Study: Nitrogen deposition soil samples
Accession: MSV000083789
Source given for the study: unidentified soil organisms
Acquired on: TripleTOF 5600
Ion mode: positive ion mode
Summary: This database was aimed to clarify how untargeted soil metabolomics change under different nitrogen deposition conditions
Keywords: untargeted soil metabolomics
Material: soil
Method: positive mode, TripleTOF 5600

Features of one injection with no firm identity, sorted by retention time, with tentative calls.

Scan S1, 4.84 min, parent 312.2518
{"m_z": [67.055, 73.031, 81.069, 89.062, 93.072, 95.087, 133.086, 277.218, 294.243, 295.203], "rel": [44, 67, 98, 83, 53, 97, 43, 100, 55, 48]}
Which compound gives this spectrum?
The ion is C16H35NNaO3+. This ion alone may not settle the call.

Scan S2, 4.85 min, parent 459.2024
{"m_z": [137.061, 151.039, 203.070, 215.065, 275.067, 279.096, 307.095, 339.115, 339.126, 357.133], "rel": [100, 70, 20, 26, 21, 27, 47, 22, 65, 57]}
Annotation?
Ion formula probably C25H31O8+. This ion alone may not settle the call.
Peaks:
137.061 = C8H9O2+
151.039 = C8H7O3+
203.070 = C12H11O3+
357.133 = C20H21O6+

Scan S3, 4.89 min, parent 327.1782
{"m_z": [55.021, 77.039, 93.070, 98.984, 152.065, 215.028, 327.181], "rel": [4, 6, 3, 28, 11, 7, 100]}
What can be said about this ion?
Low-mass fragments fit 93.070 C7H9+, 77.039 C6H5+.

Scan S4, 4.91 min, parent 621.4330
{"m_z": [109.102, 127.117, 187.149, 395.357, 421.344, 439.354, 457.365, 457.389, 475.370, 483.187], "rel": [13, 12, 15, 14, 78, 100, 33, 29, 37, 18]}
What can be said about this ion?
Ion formula probably C36H61O8+.
Peaks:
109.102 = C8H13+
187.149 = C14H19+
439.354 = C30H47O2+
457.365 = C30H49O3+
457.389 = C27H53O5+

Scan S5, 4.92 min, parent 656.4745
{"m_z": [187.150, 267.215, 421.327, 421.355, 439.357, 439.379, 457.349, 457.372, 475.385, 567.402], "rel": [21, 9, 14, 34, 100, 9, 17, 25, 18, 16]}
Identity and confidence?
Ion formula probably C36H66NO9+.
Peaks:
187.150 = C14H19+
439.379 = C27H51O4+
457.349 = C26H49O6+
567.402 = C36H55O5+

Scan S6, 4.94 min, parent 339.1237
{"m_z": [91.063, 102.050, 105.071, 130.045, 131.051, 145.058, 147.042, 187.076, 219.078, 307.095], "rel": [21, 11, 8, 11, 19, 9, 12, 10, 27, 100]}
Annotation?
The ion is C20H19O5+. A better scan would help confirm this.
Peaks:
131.051 = C9H7O+
187.076 = C12H11O2+
307.095 = C19H15O4+

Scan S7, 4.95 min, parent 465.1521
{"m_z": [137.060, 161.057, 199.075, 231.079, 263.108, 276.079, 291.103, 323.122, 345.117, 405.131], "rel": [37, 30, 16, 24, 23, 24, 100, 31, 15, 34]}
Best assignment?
The ion is C24H26NaO8+.
Peaks:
137.060 = C8H9O2+
161.057 = C8H10NaO2+
199.075 = C13H11O2+
323.122 = C18H20NaO4+
405.131 = C22H22NaO6+

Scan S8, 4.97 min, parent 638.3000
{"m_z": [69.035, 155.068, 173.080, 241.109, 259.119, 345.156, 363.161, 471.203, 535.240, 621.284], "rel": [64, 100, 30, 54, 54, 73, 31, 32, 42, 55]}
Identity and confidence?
The ion is C28H48NO15+.
Peaks:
69.035 = C4H5O+
173.080 = C8H13O4+
259.119 = C12H19O6+
345.156 = C16H25O8+
471.203 = C19H35O13+
535.240 = C24H39O13+

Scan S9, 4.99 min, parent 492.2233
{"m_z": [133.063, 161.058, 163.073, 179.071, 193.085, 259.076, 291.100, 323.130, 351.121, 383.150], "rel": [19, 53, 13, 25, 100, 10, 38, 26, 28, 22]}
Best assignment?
Ion formula probably C25H34NO9+. A better scan would help confirm this.
Peaks:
179.071 = C10H11O3+
193.085 = C11H13O3+
259.076 = C18H11O2+
383.150 = C22H23O6+

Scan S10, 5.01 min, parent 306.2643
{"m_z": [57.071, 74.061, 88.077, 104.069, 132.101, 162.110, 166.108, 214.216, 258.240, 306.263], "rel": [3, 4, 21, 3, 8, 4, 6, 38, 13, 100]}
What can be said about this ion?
Ion formula probably C16H36NO4+.
Peaks:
57.071 = C4H9+
74.061 = C3H8NO+
88.077 = C4H10NO+
132.101 = C6H14NO2+
166.108 = C6H16NO4+
214.216 = C13H28NO+
306.263 = C16H36NO4+ (precursor)
Chance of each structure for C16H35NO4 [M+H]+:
3-[decyl(2,3-dihydroxypropyl)amino]propane-1,2-diol, CCCCCCCCCCN(CC(O)CO)CC(O)CO (0.09)
CCCCCCCCCC[N+]([O-])(CCO)CCOCCO (in silico) (0.06)
not listed (0.85)

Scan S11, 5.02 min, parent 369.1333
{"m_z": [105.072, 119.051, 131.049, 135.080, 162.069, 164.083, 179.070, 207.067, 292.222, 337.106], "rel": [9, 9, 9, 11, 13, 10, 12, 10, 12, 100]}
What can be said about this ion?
Ion formula probably C21H21O6+.
Peaks:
131.049 = C9H7O+
135.080 = C9H11O+
179.070 = C10H11O3+
207.067 = C11H11O4+
337.106 = C20H17O5+

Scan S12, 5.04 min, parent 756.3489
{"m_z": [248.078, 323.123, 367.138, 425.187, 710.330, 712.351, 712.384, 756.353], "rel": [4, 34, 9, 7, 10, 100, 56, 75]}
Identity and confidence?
Formula candidates: C43H54N3O5S2+, score 0.23.

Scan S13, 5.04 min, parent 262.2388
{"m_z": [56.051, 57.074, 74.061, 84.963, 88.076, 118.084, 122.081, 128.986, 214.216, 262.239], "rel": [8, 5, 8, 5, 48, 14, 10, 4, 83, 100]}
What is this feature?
Tentatively N,N-bis(2-hydroxyethyl)decan-1-amine oxide, CCCCCCCCCC[N+]([O-])(CCO)CCO or a related isomer (C14H31NO3, [M+H]+).
Peaks:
56.051 = C3H6N+
74.061 = C3H8NO+
88.076 = C4H10NO+
122.081 = C4H12NO3+
214.216 = C13H28NO+
262.239 = C14H32NO3+ (precursor)
Chance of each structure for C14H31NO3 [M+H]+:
N,N-bis(2-hydroxyethyl)decan-1-amine oxide, CCCCCCCCCC[N+]([O-])(CCO)CCO (0.63)
not listed (0.37)

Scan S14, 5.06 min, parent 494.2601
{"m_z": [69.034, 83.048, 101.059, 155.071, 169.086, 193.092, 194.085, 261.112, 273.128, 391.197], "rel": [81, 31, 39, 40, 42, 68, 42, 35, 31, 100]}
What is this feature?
The ion is C22H40NO11+. Likely class: Carboxylic acids and derivatives. A better scan would help confirm this.
Peaks:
69.034 = C4H5O+
83.048 = C5H7O+
101.059 = C5H9O2+
155.071 = C8H11O3+
169.086 = C9H13O3+
261.112 = C15H17O4+
391.197 = C18H31O9+

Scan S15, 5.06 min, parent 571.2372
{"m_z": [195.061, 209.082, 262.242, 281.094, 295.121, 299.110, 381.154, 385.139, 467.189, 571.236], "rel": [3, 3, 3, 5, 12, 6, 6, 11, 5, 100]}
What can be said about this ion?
C25H40NaO13+; most likely C25H40O13 as [M+Na]+. No structure assigned. Likely class: Carboxylic acids and derivatives.
Peaks:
209.082 = C11H13O4+
571.236 = C25H40NaO13+ (precursor)
Chance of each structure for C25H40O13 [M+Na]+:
COC(=O)CC(C)OC(=O)CC(C)OC(=O)CC(C)OC(=O)CC(C)OC(=O)CC(C)OC(=O)CC(C)O (in silico) (0.18)
CCC(O)C(=O)OC(CC)C(=O)OC(CC)C(=O)OC(CC)C(=O)OC(CC)C(=O)OC(CC)C(=O)OC (0.04)
not listed (0.78)
